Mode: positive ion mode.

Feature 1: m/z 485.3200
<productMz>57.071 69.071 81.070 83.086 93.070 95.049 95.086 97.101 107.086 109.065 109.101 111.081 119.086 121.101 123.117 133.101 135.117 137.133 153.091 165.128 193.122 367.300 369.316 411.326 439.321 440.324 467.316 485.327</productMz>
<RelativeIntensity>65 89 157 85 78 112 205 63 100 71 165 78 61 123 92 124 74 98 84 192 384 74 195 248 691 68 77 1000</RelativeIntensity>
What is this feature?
By mass alone: 165.128 C11H17O+, 137.133 C10H17+, 135.117 C10H15+, 123.117 C9H15+, 119.086 C9H11+, 111.081 C7H11O+, 109.101 C8H13+, 107.086 C8H11+, 97.101 C7H13+, 95.086 C7H11+, 95.049 C6H7O+, 93.070 C7H9+, 83.086 C6H11+, 81.070 C6H9+. RT = 5.5 min

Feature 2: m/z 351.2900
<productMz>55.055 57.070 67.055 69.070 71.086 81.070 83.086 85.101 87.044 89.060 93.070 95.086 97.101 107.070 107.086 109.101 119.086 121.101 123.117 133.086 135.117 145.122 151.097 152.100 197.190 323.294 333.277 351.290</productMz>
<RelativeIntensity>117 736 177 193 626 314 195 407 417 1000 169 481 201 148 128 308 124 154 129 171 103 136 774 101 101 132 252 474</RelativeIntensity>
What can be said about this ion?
Best ion formula, uncertain: C22H39O3+. This scan alone may not settle the call. RT = 5.5 min.
Peak formulas, by exact mass: 55.055 = C4H7+; 57.070 = C4H9+; 67.055 = C5H7+; 69.070 = C5H9+; 71.086 = C5H11+; 81.070 = C6H9+; 83.086 = C6H11+; 85.101 = C6H13+; 87.044 = C4H7O2+; 93.070 = C7H9+; 95.086 = C7H11+; 97.101 = C7H13+; 107.070 = C4H11O3+; 107.086 = C8H11+; 109.101 = C8H13+; 119.086 = C9H11+; 123.117 = C9H15+; 135.117 = C10H15+; 145.122 = C8H17O2+; 197.190 = C13H25O+; 323.294 = C21H39O2+ (loss of CO); 333.277 = C22H37O2+ (loss of H2O); 351.290 = precursor

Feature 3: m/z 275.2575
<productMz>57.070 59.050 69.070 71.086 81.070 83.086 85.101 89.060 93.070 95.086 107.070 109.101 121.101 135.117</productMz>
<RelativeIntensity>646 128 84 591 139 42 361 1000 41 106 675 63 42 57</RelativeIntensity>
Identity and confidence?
Likely 2-(2-dodecoxyethoxy)ethanol, CCCCCCCCCCCCOCCOCCO or a close isomer (C16H34O3, [M+H]+). Likely class: Organooxygen compounds. RT = 5.5 min.
Peak formulas, by exact mass: 57.070 = C4H9+; 59.050 = C3H7O+; 69.070 = C5H9+; 71.086 = C5H11+; 81.070 = C6H9+; 83.086 = C6H11+; 85.101 = C6H13+; 93.070 = C7H9+; 95.086 = C7H11+; 107.070 = C4H11O3+; 109.101 = C8H13+; 135.117 = C10H15+
Structure candidates for C16H34O3 [M+H]+, most likely first: 2-(2-dodecoxyethoxy)ethanol, CCCCCCCCCCCCOCCOCCO, p=0.75; other, p=0.25

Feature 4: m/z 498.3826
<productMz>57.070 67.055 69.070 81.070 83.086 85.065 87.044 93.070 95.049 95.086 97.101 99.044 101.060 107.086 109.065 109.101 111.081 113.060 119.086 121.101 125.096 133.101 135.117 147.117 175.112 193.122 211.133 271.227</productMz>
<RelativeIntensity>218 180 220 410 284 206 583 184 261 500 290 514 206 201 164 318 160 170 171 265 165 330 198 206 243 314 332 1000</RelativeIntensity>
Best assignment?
By mass alone: 147.117 C11H15+, 135.117 C10H15+, 119.086 C9H11+, 111.081 C7H11O+, 109.101 C8H13+, 109.065 C7H9O+, 107.086 C8H11+, 101.060 C5H9O2+, 97.101 C7H13+, 95.086 C7H11+, 95.049 C6H7O+, 93.070 C7H9+, 87.044 C4H7O2+, 85.065 C5H9O+, 83.086 C6H11+, 81.070 C6H9+, 69.070 C5H9+, 67.055 C5H7+, 57.070 C4H9+. RT = 5.5 min

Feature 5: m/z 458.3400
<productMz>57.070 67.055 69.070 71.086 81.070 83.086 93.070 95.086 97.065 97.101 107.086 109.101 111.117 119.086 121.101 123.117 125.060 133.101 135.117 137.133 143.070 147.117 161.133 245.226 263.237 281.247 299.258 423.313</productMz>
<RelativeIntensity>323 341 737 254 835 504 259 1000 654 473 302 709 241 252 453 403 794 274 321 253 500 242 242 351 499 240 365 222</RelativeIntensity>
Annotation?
Candidate ion formulas, none certain: C25H49NO4P+ (score 0.56, explains 100%). Top candidate: [M+H]+ of C25H48NO4P. Assuming C25H49NO4P+: main product ions: 263.237 C18H31O+, 245.226 C18H29+, 161.133 C12H17+, 147.117 C11H15+, 137.133 C10H17+, 135.117 C10H15+, 123.117 C9H15+, 119.086 C9H11+, 111.117 C8H15+, 109.101 C8H13+, 107.086 C8H11+, 97.101 C7H13+, 97.065 C6H9O+, 95.086 C7H11+, 93.070 C7H9+, 83.086 C6H11+, 81.070 C6H9+, 71.086 C5H11+, 69.070 C5H9+, 67.055 C5H7+, 57.070 C4H9+. RT = 5.5 min

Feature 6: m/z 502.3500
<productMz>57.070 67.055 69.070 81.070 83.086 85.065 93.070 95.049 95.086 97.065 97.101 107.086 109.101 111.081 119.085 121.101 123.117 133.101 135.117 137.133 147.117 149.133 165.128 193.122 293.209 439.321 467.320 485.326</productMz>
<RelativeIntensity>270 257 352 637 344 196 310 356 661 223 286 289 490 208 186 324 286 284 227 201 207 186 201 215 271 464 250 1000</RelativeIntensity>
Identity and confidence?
Best ion formula, uncertain: C30H48NO5+. Another ion of the same compound would help confirm this. RT = 5.5 min.
Peak formulas, by exact mass: 57.070 = C4H9+; 67.055 = C5H7+; 69.070 = C5H9+; 81.070 = C6H9+; 83.086 = C6H11+; 85.065 = C5H9O+; 93.070 = C7H9+; 95.049 = C6H7O+; 95.086 = C7H11+; 97.065 = C6H9O+; 97.101 = C7H13+; 107.086 = C8H11+; 109.101 = C8H13+; 111.081 = C7H11O+; 119.085 = C9H11+; 123.117 = C9H15+; 135.117 = C10H15+; 137.133 = C10H17+; 147.117 = C11H15+; 149.133 = C11H17+; 165.128 = C11H17O+; 193.122 = C12H17O2+; 439.321 = C29H43O3+ (loss of CH5NO2); 485.326 = C30H45O5+ (loss of NH3)

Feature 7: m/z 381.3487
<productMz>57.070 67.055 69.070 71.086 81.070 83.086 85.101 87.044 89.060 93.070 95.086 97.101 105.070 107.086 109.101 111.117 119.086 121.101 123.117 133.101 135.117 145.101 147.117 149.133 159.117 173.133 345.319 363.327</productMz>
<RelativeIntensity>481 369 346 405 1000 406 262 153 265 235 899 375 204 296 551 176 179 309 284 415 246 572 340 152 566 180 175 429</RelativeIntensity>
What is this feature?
By mass alone: 173.133 C13H17+, 159.117 C12H15+, 149.133 C11H17+, 147.117 C11H15+, 145.101 C11H13+, 135.117 C10H15+, 123.117 C9H15+, 119.086 C9H11+, 111.117 C8H15+, 109.101 C8H13+, 107.086 C8H11+, 105.070 C8H9+, 97.101 C7H13+, 95.086 C7H11+, 93.070 C7H9+, 89.060 C4H9O2+, 87.044 C4H7O2+, 85.101 C6H13+, 83.086 C6H11+, 81.070 C6H9+, 71.086 C5H11+, 69.070 C5H9+, 67.055 C5H7+, 57.070 C4H9+. Possible markers: 89.060 (polyethylene glycol unit). Candidate ion formulas, none certain: C23H45N2O2+ (score 0.20, explains 95%). RT = 5.5 min

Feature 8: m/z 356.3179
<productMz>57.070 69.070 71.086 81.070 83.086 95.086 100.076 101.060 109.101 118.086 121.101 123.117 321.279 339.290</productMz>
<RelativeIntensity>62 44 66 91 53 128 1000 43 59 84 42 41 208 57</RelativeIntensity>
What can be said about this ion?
By mass alone: 118.086 C5H12NO2+, 109.101 C8H13+, 95.086 C7H11+, 83.086 C6H11+, 81.070 C6H9+, 71.086 C5H11+, 57.070 C4H9+. RT = 5.6 min

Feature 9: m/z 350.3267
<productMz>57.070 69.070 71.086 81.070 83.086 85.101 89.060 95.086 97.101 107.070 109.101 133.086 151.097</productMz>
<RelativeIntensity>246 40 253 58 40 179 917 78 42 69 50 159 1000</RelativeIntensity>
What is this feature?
Tentatively 2-[2-(2-tridecoxyethoxy)ethoxy]ethanol, CCCCCCCCCCCCCOCCOCCOCCO or a related isomer (C19H40O4, [M+NH4]+). RT = 5.6 min.
Peak formulas, by exact mass: 57.070 = C4H9+; 69.070 = C5H9+; 71.086 = C5H11+; 81.070 = C6H9+; 83.086 = C6H11+; 85.101 = C6H13+; 95.086 = C7H11+; 97.101 = C7H13+; 107.070 = C4H11O3+; 109.101 = C8H13+; 151.097 = C6H15O4+
Structure candidates for C19H40O4 [M+NH4]+, most likely first: 2-[2-(2-tridecoxyethoxy)ethoxy]ethanol, CCCCCCCCCCCCCOCCOCCOCCO, p=0.56; 2-[2-[2-(11-methyldodecoxy)ethoxy]ethoxy]ethanol, CC(C)CCCCCCCCCCOCCOCCOCCO, p=0.07; other, p=0.37

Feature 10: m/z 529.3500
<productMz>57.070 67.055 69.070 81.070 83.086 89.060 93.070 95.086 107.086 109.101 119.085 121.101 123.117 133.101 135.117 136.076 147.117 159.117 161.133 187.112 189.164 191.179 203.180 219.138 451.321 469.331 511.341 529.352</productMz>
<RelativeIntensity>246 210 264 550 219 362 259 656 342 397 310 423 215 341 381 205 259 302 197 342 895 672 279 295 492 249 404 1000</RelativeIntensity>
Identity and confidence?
C30H50NaO6+; most likely C30H50O6 as [M+Na]+. No structure assigned. RT = 5.6 min.
Peak formulas, by exact mass: 57.070 = C4H9+; 67.055 = C5H7+; 69.070 = C5H9+; 81.070 = C6H9+; 83.086 = C6H11+; 93.070 = C7H9+; 95.086 = C7H11+; 107.086 = C8H11+; 109.101 = C8H13+; 119.085 = C9H11+; 123.117 = C9H15+; 135.117 = C10H15+; 147.117 = C11H15+; 159.117 = C12H15+; 161.133 = C12H17+; 187.112 = C13H15O+; 189.164 = C14H21+; 191.179 = C14H23+; 203.180 = C15H23+; 219.138 = C14H19O2+; 511.341 = C30H48NaO5+ (loss of H2O); 529.352 = precursor

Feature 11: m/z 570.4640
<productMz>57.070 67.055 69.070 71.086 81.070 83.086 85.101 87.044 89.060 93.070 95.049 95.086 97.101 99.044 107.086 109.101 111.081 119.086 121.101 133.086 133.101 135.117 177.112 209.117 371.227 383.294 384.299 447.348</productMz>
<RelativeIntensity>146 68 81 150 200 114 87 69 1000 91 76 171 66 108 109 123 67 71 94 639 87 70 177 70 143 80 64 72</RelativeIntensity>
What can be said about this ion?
By mass alone: 135.117 C10H15+, 119.086 C9H11+, 111.081 C7H11O+, 109.101 C8H13+, 107.086 C8H11+, 99.044 C5H7O2+, 97.101 C7H13+, 95.086 C7H11+, 95.049 C6H7O+, 93.070 C7H9+, 89.060 C4H9O2+, 87.044 C4H7O2+, 85.101 C6H13+, 83.086 C6H11+, 81.070 C6H9+, 71.086 C5H11+, 69.070 C5H9+, 67.055 C5H7+, 57.070 C4H9+. Possible markers: 89.060 (polyethylene glycol unit). RT = 5.6 min

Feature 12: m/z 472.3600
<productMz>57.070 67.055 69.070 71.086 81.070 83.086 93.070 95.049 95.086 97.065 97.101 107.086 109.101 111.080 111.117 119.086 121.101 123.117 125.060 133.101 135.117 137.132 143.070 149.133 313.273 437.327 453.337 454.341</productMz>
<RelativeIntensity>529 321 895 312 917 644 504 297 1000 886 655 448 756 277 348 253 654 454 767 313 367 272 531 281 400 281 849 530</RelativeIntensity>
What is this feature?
By mass alone: 149.133 C11H17+, 137.132 C10H17+, 135.117 C10H15+, 123.117 C9H15+, 119.086 C9H11+, 111.117 C8H15+, 109.101 C8H13+, 107.086 C8H11+, 97.101 C7H13+, 95.086 C7H11+, 93.070 C7H9+, 83.086 C6H11+, 81.070 C6H9+, 71.086 C5H11+, 69.070 C5H9+, 67.055 C5H7+, 57.070 C4H9+. RT = 5.6 min

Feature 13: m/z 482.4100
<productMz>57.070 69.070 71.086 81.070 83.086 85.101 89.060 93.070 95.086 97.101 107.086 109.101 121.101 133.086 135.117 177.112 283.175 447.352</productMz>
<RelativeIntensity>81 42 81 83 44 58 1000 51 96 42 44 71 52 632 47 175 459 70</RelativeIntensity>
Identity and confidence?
By mass alone: 109.101 C8H13+, 95.086 C7H11+, 93.070 C7H9+, 89.060 C4H9O2+, 85.101 C6H13+, 81.070 C6H9+, 71.086 C5H11+, 57.070 C4H9+. Possible markers: 89.060 (polyethylene glycol unit). RT = 5.6 min

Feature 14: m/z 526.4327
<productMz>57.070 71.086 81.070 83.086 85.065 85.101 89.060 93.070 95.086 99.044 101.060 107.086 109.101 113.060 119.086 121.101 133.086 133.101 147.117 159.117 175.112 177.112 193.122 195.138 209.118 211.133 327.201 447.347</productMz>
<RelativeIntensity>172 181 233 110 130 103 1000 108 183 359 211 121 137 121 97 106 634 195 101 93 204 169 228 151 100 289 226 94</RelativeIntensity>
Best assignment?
C27H60NO8+; most likely C27H56O8 as [M+NH4]+. No structure assigned. This scan alone may not settle the call. RT = 5.6 min.
Peak formulas, by exact mass: 57.070 = C4H9+; 71.086 = C5H11+; 81.070 = C6H9+; 83.086 = C6H11+; 85.065 = C5H9O+; 85.101 = C6H13+; 93.070 = C7H9+; 95.086 = C7H11+; 99.044 = C5H7O2+; 101.060 = C5H9O2+; 107.086 = C8H11+; 109.101 = C8H13+; 113.060 = C6H9O2+; 119.086 = C9H11+; 147.117 = C11H15+; 159.117 = C12H15+; 175.112 = C12H15O+; 193.122 = C12H17O2+; 195.138 = C12H19O2+; 209.118 = C12H17O3+; 211.133 = C12H19O3+; 327.201 = C14H31O8+
Structure candidates for C27H56O8 [M+NH4]+, most likely first: CCCCCCCCCCCCCOCCOCCOCCOCCOCCOCCOCCO, p=0.15; CCCCCCCCCCCC(C)OCCOCCOCCOCCOCCOCCOCCO (in silico), p=0.08; other, p=0.77

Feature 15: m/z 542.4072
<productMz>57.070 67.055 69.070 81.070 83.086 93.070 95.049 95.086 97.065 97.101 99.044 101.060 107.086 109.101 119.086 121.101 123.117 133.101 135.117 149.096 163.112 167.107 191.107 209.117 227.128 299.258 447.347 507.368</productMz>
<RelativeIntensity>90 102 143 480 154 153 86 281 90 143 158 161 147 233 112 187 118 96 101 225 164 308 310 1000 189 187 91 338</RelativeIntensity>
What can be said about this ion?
Best ion formula, uncertain: C30H56NO7+. This scan alone may not settle the call. RT = 5.6 min.
Peak formulas, by exact mass: 57.070 = C4H9+; 67.055 = C5H7+; 69.070 = C5H9+; 81.070 = C6H9+; 83.086 = C6H11+; 93.070 = C7H9+; 95.049 = C6H7O+; 95.086 = C7H11+; 97.065 = C6H9O+; 97.101 = C7H13+; 99.044 = C5H7O2+; 101.060 = C5H9O2+; 107.086 = C8H11+; 109.101 = C8H13+; 119.086 = C9H11+; 123.117 = C9H15+; 135.117 = C10H15+; 149.096 = C10H13O+; 163.112 = C11H15O+; 167.107 = C10H15O2+; 191.107 = C12H15O2+; 209.117 = C12H17O3+; 227.128 = C12H19O4+; 299.258 = C18H35O3+; 447.347 = C28H47O4+ (loss of C2H9NO3); 507.368 = C30H51O6+ (loss of H2O + NH3)
Structure candidates for C30H52O7 [M+NH4]+, most likely first: Cubensic acid, CCC(C)CC(C=C(C)C(O)C(C)C=CC(O)C(C)C=CC(O)C(C)C=C(C)C(O)C(C)C(=O)O)CO, p=0.08; C=CC(C=C(O)C(O)C(C)C=CC(O)C(C)CCC(O)C(C)C=C(C)C(O)C(C)C(=O)O)CC(C)CC, p=0.08; other, p=0.84

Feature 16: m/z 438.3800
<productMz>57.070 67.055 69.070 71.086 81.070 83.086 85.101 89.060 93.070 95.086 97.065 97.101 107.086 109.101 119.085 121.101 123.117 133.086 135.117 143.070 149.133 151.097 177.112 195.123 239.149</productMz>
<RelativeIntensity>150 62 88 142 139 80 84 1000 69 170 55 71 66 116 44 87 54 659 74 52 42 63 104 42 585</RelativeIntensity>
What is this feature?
C23H52NO6+; most likely C23H48O6 as [M+NH4]+. No structure assigned. This scan alone may not settle the call. RT = 5.6 min.
Peak formulas, by exact mass: 57.070 = C4H9+; 67.055 = C5H7+; 69.070 = C5H9+; 71.086 = C5H11+; 81.070 = C6H9+; 83.086 = C6H11+; 85.101 = C6H13+; 93.070 = C7H9+; 95.086 = C7H11+; 97.065 = C6H9O+; 97.101 = C7H13+; 107.086 = C8H11+; 109.101 = C8H13+; 119.085 = C9H11+; 123.117 = C9H15+; 135.117 = C10H15+; 143.070 = C7H11O3+; 149.133 = C11H17+; 151.097 = C6H15O4+; 195.123 = C8H19O5+; 239.149 = C10H23O6+
Structure candidates for C23H48O6 [M+NH4]+, most likely first: 2-[2-[2-[2-(2-tridecoxyethoxy)ethoxy]ethoxy]ethoxy]ethanol, CCCCCCCCCCCCCOCCOCCOCCOCCOCCO, p=0.20; other, p=0.80

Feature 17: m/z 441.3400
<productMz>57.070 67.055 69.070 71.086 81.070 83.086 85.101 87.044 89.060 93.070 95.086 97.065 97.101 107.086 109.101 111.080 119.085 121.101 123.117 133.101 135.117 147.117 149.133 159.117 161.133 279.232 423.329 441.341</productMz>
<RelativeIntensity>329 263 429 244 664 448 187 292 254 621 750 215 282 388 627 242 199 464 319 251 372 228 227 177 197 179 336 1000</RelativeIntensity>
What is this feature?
Precursor loses H2O to 423.329. By mass alone: 161.133 C12H17+, 159.117 C12H15+, 149.133 C11H17+, 147.117 C11H15+, 135.117 C10H15+, 123.117 C9H15+, 119.085 C9H11+, 109.101 C8H13+, 107.086 C8H11+, 97.101 C7H13+, 97.065 C6H9O+, 95.086 C7H11+, 93.070 C7H9+, 89.060 C4H9O2+, 87.044 C4H7O2+, 85.101 C6H13+, 83.086 C6H11+, 81.070 C6H9+, 71.086 C5H11+, 69.070 C5H9+, 67.055 C5H7+, 57.070 C4H9+. Possible markers: 89.060 (polyethylene glycol unit). RT = 5.6 min

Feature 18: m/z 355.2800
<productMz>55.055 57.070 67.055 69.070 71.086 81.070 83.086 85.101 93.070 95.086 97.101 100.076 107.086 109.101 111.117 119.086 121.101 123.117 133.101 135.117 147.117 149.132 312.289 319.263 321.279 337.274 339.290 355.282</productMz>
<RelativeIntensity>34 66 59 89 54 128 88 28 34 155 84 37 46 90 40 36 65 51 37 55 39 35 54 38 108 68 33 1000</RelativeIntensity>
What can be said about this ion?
By mass alone: 149.132 C11H17+, 147.117 C11H15+, 135.117 C10H15+, 123.117 C9H15+, 119.086 C9H11+, 111.117 C8H15+, 109.101 C8H13+, 107.086 C8H11+, 100.076 C5H10NO+, 97.101 C7H13+, 95.086 C7H11+, 93.070 C7H9+, 85.101 C6H13+, 83.086 C6H11+, 81.070 C6H9+, 71.086 C5H11+, 69.070 C5H9+, 67.055 C5H7+, 57.070 C4H9+, 55.055 C4H7+. RT = 5.6 min

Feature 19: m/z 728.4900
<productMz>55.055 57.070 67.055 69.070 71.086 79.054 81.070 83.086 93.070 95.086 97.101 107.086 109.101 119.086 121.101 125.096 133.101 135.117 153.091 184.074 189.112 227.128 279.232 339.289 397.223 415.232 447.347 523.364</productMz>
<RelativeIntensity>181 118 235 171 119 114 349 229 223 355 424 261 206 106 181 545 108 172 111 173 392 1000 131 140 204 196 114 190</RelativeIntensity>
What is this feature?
Best ion formula, uncertain: C39H70NO11+. RT = 5.6 min.
Peak formulas, by exact mass: 55.055 = C4H7+; 57.070 = C4H9+; 67.055 = C5H7+; 69.070 = C5H9+; 71.086 = C5H11+; 79.054 = C6H7+; 81.070 = C6H9+; 83.086 = C6H11+; 93.070 = C7H9+; 95.086 = C7H11+; 97.101 = C7H13+; 107.086 = C8H11+; 109.101 = C8H13+; 119.086 = C9H11+; 135.117 = C10H15+; 153.091 = C9H13O2+; 184.074 = C9H12O4+•; 189.112 = C9H17O4+; 227.128 = C12H19O4+; 279.232 = C18H31O2+; 339.289 = C21H39O3+; 397.223 = C21H33O7+; 415.232 = C21H35O8+; 447.347 = C28H47O4+; 523.364 = C30H51O7+

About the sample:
Source: Homo sapiens
Acquired on: Q Exactive
Sample: extract: ethanol-water (9:1); clinical group: healthy; method: C18 positive ESI, Q Exactive; material: anal region
Project: Amerindians UrbanizationGradient
Repository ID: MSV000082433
